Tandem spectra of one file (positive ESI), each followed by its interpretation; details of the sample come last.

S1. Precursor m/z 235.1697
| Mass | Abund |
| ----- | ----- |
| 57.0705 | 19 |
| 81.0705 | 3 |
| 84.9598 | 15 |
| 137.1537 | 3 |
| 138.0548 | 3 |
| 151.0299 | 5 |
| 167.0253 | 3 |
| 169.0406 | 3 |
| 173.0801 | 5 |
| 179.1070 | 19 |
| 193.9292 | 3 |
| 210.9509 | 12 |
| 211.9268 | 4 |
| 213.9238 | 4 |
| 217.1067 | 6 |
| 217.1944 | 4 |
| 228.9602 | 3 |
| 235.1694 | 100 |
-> Tentatively 3,5-Ditert-butyl-4-hydroxybenzaldehyde, CC(C)(C)c1cc(C=O)cc(C(C)(C)C)c1O (C15H22O2, [M+H]+). Eluted at 0.1 min.

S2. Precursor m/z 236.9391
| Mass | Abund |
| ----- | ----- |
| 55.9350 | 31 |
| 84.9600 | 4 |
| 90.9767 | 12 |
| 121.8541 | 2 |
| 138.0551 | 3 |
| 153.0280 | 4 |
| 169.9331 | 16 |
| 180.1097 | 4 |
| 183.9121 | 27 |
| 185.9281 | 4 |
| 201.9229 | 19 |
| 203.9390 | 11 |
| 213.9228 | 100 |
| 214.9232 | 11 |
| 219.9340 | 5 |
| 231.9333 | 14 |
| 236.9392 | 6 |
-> Likely inorganic or metal-containing ion. (p = 0.80). Eluted at 0.1 min.

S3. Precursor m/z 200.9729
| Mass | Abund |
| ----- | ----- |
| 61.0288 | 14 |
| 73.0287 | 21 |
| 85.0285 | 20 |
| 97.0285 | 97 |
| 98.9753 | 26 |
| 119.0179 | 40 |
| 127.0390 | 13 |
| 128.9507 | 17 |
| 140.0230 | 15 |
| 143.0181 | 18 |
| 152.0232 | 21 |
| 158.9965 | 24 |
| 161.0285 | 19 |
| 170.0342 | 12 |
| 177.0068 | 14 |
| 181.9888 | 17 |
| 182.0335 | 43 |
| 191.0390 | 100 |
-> Best ion formula, uncertain: C7H2N2NaO2S+. Another ion of the same compound would help confirm this. Much of the strong signal is not assigned to this ion. Eluted at 0.2 min.

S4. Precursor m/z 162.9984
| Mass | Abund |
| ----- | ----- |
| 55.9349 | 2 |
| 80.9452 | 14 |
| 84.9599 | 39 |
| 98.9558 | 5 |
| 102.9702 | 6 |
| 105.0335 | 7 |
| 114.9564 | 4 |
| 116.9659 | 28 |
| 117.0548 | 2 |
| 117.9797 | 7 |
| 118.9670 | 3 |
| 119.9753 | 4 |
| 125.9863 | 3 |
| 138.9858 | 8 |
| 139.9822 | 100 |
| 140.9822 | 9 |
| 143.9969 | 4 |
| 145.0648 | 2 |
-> Likely inorganic or metal-containing ion. A better scan would help confirm this. (p = 0.78). Eluted at 0.1 min.

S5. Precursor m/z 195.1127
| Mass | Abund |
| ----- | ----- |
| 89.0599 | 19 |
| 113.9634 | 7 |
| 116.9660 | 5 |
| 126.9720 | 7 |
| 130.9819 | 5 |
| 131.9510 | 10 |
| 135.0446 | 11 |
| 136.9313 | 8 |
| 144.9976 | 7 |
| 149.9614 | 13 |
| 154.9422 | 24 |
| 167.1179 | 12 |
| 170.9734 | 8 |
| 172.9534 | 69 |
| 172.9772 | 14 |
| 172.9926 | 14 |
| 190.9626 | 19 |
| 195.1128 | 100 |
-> Best ion formula, uncertain: C10H15N2O2+. A better scan would help confirm this. Eluted at 0.5 min.

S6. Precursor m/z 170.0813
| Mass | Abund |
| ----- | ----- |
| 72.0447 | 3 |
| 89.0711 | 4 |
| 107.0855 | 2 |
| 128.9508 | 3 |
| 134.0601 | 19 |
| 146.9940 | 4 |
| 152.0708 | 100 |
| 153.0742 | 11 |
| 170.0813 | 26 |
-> Tentatively pyridoxine, Cc1ncc(CO)c(CO)c1O (C8H11NO3, [M+H]+). (p = 0.68). Eluted at 0.4 min.
Chance of each structure for C8H11NO3 [M+H]+: pyridoxine, Cc1ncc(CO)c(CO)c1O 68% | not listed 32%
Fragment ions: 170.0813 precursor | 152.0708 C8H10NO2+ (loss of H2O) | 134.0601 C8H8NO+ (loss of 2 H2O)

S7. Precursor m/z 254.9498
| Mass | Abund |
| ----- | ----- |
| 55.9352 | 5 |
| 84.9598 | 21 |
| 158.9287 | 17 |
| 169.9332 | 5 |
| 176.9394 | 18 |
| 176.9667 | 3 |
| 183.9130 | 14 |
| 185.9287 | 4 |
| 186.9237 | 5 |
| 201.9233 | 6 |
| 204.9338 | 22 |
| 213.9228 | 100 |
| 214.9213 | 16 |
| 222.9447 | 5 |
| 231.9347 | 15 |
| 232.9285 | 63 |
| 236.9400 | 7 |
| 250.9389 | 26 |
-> Likely inorganic or metal-containing ion. (p = 0.80). Eluted at 0.1 min.

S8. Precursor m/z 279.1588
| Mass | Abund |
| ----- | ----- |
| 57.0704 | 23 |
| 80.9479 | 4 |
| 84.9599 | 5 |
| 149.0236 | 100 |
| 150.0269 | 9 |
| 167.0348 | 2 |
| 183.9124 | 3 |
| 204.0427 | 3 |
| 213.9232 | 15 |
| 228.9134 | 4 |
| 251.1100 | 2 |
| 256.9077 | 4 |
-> Likely formula C16H22O4 ([M+H]+, ion C16H23O4+). Likely class: Benzene and substituted derivatives. (p = 0.99). Eluted at 0.1 min.
Chance of each structure for C16H22O4 [M+H]+: Dibutyl phthalate, CCCCOC(=O)c1ccccc1C(=O)OCCCC 30% | Diisobutyl phthalate, CC(C)COC(=O)c1ccccc1C(=O)OCC(C)C 6% | not listed 64%
Fragment ions: 149.0236 C8H5O3+ | 57.0704 C4H9+

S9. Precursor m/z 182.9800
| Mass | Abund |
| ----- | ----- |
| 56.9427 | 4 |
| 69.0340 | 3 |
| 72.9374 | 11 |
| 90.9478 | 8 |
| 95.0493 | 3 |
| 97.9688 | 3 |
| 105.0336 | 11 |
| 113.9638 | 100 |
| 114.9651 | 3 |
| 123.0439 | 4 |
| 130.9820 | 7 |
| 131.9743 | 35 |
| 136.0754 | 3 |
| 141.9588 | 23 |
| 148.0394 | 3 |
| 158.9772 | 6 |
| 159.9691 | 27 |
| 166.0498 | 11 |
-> Likely inorganic or metal-containing ion. (p = 0.80). Eluted at 0.4 min.

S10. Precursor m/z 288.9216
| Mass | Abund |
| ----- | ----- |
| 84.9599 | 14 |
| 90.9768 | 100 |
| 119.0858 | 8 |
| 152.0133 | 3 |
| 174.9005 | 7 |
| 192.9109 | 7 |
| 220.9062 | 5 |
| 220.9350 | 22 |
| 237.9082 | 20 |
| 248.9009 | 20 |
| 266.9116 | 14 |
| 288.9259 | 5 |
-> Likely inorganic or metal-containing ion. (p = 0.80). Eluted at 0.1 min.

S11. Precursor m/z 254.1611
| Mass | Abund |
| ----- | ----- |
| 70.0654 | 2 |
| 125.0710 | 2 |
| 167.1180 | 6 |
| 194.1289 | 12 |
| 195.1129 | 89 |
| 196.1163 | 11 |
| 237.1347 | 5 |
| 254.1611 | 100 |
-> [M+H]+ of C11H19N5O2; a weak lead is Verpacamide A, NC(N)=NCCCC1NC(=O)C2CCCN2C1=O or something close to it. Likely class: Carboxylic acids and derivatives. (p = 0.60). Eluted at 0.4 min.
Chance of each structure for C11H19N5O2 [M+H]+: Verpacamide A, NC(N)=NCCCC1NC(=O)C2CCCN2C1=O 60% | not listed 40%
Fragment ions: 254.1611 precursor | 237.1347 C11H17N4O2+ (loss of NH3) | 195.1129 C10H15N2O2+ (loss of CH5N3) | 194.1289 C10H16N3O+ (loss of CH4N2O) | 167.1180 C9H15N2O+ (loss of C2H5N3O)

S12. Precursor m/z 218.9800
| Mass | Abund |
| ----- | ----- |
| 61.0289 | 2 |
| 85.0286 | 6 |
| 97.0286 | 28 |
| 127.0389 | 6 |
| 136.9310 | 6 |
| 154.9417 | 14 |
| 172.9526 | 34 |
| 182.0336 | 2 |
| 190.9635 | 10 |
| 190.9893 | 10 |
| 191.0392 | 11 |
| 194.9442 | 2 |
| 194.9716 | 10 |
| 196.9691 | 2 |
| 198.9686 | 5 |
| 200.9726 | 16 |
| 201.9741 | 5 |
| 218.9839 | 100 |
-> Likely inorganic or metal-containing ion. A better scan would help confirm this. (p = 0.78). Eluted at 0.2 min.

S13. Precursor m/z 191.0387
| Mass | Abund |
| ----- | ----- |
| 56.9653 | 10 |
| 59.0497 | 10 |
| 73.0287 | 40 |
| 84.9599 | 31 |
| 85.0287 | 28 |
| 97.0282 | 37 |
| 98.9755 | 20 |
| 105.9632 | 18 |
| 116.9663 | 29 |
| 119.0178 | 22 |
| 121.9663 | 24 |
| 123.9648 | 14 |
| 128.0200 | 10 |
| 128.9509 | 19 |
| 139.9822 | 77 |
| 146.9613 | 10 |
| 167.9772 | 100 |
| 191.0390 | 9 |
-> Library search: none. No formula scored well. Low-mass fragments fit 85.0287 C4H5O2+, 73.0287 C3H5O2+, 59.0497 C3H7O+. Eluted at 0.5 min.

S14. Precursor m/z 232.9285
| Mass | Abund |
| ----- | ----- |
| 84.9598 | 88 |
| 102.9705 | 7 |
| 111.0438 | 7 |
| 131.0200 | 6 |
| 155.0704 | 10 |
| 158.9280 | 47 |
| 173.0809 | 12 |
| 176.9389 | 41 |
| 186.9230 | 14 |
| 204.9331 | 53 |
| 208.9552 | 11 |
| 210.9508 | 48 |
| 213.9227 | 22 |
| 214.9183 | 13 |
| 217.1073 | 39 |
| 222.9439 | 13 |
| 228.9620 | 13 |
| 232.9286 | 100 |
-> Likely inorganic or metal-containing ion. (p = 0.80). Eluted at 0.1 min.

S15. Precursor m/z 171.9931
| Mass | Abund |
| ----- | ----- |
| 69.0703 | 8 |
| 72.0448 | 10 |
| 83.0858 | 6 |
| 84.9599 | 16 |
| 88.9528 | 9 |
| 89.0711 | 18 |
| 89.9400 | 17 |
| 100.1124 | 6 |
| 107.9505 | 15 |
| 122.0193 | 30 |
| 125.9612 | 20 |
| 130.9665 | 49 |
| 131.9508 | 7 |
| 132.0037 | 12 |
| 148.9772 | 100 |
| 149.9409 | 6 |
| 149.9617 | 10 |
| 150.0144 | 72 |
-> Likely inorganic or metal-containing ion. A better scan would help confirm this. (p = 0.78). Eluted at 0.1 min.

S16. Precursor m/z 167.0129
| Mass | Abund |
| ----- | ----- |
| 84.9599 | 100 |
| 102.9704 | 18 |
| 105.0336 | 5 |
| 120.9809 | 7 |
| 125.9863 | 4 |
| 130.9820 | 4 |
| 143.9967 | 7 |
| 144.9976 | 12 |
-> Likely inorganic or metal-containing ion. (p = 0.80). Eluted at 0.4 min.

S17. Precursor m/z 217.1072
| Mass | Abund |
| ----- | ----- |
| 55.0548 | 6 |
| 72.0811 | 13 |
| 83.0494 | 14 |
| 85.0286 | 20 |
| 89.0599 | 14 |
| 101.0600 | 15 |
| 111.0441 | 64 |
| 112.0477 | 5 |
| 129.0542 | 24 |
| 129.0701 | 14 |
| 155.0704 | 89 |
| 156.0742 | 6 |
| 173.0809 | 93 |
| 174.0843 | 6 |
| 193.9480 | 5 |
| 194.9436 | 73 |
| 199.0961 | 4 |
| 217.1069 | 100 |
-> [M+H]+ of C10H16O5; a weak lead is Lactone G (AA-DEG), O=C1CCCCC(=O)OCCOCCO1 or something close to it. (p = 0.59). Eluted at 0.5 min.
Chance of each structure for C10H16O5 [M+H]+: Lactone G (AA-DEG), O=C1CCCCC(=O)OCCOCCO1 38% | not listed 62%
Fragment ions: 217.1069 precursor | 199.0961 C10H15O4+ (loss of H2O) | 173.0809 C8H13O4+ (loss of C2H4O) | 155.0704 C8H11O3+ (loss of C2H6O2) | 129.0542 C6H9O3+ (loss of C4H8O2) | 111.0441 C6H7O2+ | 101.0600 C5H9O2+ | 89.0599 C4H9O2+ | 85.0286 C4H5O2+ | 83.0494 C5H7O+ | 55.0548 C4H7+

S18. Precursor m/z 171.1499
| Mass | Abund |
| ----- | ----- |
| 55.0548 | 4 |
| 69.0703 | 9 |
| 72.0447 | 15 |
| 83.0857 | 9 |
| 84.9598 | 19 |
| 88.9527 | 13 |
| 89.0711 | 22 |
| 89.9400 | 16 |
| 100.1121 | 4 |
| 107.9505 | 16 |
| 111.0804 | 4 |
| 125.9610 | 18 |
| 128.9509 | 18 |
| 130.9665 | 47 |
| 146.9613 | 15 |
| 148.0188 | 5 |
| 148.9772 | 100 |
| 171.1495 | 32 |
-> Best ion formula, uncertain: C9H19N2O+. Much of the strong signal is not assigned to this ion. Eluted at 0.1 min.

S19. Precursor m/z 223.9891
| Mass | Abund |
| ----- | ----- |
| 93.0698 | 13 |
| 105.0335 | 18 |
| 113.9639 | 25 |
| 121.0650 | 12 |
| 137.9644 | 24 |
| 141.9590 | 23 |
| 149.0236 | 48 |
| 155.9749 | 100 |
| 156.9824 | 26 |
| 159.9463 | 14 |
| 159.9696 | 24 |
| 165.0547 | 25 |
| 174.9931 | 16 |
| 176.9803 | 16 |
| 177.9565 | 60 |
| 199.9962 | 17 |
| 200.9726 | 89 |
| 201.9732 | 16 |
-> Likely inorganic or metal-containing ion. (p = 0.80). Eluted at 0.1 min.

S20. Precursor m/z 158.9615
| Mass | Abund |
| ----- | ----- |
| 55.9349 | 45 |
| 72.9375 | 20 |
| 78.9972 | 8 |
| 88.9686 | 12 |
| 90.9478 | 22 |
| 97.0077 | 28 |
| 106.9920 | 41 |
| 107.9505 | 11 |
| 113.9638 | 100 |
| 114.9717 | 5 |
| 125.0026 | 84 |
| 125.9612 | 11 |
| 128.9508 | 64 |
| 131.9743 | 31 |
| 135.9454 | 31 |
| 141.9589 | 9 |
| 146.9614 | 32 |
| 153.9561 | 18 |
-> Likely inorganic or metal-containing ion. (p = 0.80). Eluted at 0.5 min.

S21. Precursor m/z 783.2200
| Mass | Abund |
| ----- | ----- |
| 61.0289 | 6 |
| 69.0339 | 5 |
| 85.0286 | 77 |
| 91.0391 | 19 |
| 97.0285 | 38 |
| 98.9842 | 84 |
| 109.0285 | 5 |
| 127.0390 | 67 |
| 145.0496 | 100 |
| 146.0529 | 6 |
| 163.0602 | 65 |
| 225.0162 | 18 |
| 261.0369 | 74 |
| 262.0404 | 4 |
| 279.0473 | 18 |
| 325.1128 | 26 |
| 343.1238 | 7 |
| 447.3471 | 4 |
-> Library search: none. No formula scored well. Low-mass fragments fit 91.0391 C3H7O3+, 85.0286 C4H5O2+, 61.0289 C2H5O2+. Eluted at 0.3 min.

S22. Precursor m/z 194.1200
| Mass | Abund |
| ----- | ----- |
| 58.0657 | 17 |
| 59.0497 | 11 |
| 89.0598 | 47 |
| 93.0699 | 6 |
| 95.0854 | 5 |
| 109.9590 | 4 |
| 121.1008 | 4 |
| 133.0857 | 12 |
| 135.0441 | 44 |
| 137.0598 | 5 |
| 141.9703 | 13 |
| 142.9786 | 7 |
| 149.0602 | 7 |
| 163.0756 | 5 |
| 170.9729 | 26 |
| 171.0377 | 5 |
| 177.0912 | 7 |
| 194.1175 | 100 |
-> Likely formula C11H15NO2 ([M+H]+, ion C11H16NO2+). (p = 0.85). Eluted at 0.2 min.
Fragment ions: 194.1175 precursor | 177.0912 C11H13O2+ (loss of NH3) | 163.0756 C10H11O2+ (loss of CH5N) | 149.0602 C9H9O2+ (loss of C2H7N) | 137.0598 C8H9O2+ (loss of C3H7N) | 135.0441 C8H7O2+ (loss of C3H9N) | 121.1008 C9H13+ (loss of C2H3NO2) | 95.0854 C7H11+ (loss of C4H5NO2) | 93.0699 C7H9+ | 59.0497 C3H7O+ | 58.0657 C3H8N+

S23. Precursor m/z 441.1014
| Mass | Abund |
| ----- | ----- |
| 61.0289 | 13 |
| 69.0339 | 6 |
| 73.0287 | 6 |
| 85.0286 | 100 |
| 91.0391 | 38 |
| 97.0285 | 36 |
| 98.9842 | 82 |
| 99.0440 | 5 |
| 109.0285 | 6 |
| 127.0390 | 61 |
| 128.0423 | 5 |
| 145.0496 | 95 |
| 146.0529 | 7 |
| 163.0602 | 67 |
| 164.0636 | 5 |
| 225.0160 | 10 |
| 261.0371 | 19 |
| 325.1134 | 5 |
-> Likely formula C12H25O15P ([M+H]+, ion C12H26O15P+). A better scan would help confirm this. (p = 0.78). Eluted at 0.3 min.
Fragment ions: 261.0371 C6H14O9P+ | 225.0160 C6H10O7P+ | 163.0602 C6H11O5+ | 145.0496 C6H9O4+ | 127.0390 C6H7O3+ | 109.0285 C6H5O2+ | 99.0440 C5H7O2+ | 98.9842 H4O4P+ | 97.0285 C5H5O2+ | 91.0391 C3H7O3+ | 85.0286 C4H5O2+ | 73.0287 C3H5O2+ | 69.0339 C4H5O+ | 61.0289 C2H5O2+

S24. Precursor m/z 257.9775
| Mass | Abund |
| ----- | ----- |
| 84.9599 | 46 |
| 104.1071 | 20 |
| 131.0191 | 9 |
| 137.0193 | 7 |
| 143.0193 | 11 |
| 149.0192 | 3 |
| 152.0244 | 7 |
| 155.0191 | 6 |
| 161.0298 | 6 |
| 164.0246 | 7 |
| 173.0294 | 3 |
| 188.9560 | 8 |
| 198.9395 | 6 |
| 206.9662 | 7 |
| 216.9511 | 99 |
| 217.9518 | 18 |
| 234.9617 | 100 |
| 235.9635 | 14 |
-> Likely inorganic or metal-containing ion. (p = 0.80). Eluted at 0.2 min.

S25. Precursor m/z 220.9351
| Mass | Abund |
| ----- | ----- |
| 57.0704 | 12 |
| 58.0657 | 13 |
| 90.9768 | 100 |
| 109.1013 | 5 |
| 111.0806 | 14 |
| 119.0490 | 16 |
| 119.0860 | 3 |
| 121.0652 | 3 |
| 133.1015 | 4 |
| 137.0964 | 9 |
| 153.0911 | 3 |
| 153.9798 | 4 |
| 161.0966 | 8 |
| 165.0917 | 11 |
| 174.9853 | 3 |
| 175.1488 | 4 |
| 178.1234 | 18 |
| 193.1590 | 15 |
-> Likely inorganic or metal-containing ion. A better scan would help confirm this. (p = 0.75). Eluted at 0.2 min.

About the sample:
Mass spectrometer: Q Exactive
This injection: treatment: prebiotic diet (GOS and PDX); run type: medium control; material: food
Study: ONR RatStudy
Tags: Sleep Deprivation
